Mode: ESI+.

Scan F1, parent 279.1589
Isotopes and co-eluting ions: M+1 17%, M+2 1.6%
TOP (above 60% of base peak) | 149.023 [C8H5O3+]
[M+H]+ of C16H22O4; a weak lead is Dibutyl phthalate, CCCCOC(=O)c1ccccc1C(=O)OCCCC or something close to it. Observed at 12.5 min. CE 30.
Ranked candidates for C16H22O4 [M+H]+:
  Dibutyl phthalate, CCCCOC(=O)c1ccccc1C(=O)OCCCC 0.44
  Diisobutyl phthalate, CC(C)COC(=O)c1ccccc1C(=O)OCC(C)C 0.06
  Octyl hydrogen phthalate, CCCCCCCCOC(=O)c1ccccc1C(=O)O 0.05
  other 0.45

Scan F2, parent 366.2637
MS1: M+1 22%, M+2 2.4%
TOP (above 60% of base peak) | 88.112 [C5H14N+]
LOW (below 5%) | 71.086 [C5H11+]
Ion formula probably C21H36NO4+. Observed at 12.5 min. CE 30.

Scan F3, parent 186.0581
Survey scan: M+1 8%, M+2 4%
TOP (above 60% of base peak) | 186.058 [precursor]
MID (5-25%) | 106.065 [C7H8N+ (loss of CH4O2S)]
LOW (below 5%) | 93.057 [C6H7N+•] 168.048 [C8H10NOS+ (loss of H2O)]
Ion formula probably C8H12NO2S+. This spectrum alone may not be enough to confirm it. Observed at 12.5 min. CE 30.

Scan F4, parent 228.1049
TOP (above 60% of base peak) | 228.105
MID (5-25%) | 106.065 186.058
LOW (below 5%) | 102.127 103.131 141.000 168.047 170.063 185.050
Mass differences fit C3H6 to 186.058. Tentative formulas, best first: C11H18NO2S+ (score 0.88, explains 93%). If right, neutral C11H17NO2S, [M+H]+. Under C11H18NO2S+: main product ions: 186.058 C8H12NO2S+, 170.063 C8H12NOS+, 168.047 C8H10NOS+, 141.000 C6H5O2S+, 106.065 C7H8N+. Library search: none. Observed at 12.5 min. CE 30.

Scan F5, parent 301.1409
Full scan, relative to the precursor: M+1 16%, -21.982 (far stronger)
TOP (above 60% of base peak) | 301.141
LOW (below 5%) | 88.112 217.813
Composition C16H22NaO4+; not identified further. This ion alone may not settle the call. Observed at 12.5 min. CE 30.

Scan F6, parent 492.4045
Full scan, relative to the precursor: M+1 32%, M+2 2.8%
TOP (above 60% of base peak) | 102.128 [C6H16N+]
MID (5-25%) | 85.101 [C6H13+]
Ion formula probably C30H54NO4+. Observed at 12.5 min. CE 30.

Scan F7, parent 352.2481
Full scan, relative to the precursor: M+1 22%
TOP (above 60% of base peak) | 74.096 [C4H12N+]
LOW (below 5%) | 80.948
Ion formula probably C20H34NO4+. Observed at 12.5 min. CE 30.

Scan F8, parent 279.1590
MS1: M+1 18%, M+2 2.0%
TOP (above 60% of base peak) | 149.023 [C8H5O3+]
[M+H]+ of C16H22O4; a weak lead is Dibutyl phthalate, CCCCOC(=O)c1ccccc1C(=O)OCCCC or something close to it. Observed at 12.5 min. CE 30.
Ranked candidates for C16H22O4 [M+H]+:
  Dibutyl phthalate, CCCCOC(=O)c1ccccc1C(=O)OCCCC 0.44
  Diisobutyl phthalate, CC(C)COC(=O)c1ccccc1C(=O)OCC(C)C 0.05
  Octyl hydrogen phthalate, CCCCCCCCOC(=O)c1ccccc1C(=O)O 0.05
  other 0.46

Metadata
Organism: Homo sapiens
MS platform: Thermo Q Exactive HF hybrid Orbitrap
Treatment: fatty acid supplementation
Time: 6 days
Mass range: lowmz
Method: reversed phase C18, positive mode
Genotype: HADHA mutant
Material: iPSC-derived cardiomyocytes
Project: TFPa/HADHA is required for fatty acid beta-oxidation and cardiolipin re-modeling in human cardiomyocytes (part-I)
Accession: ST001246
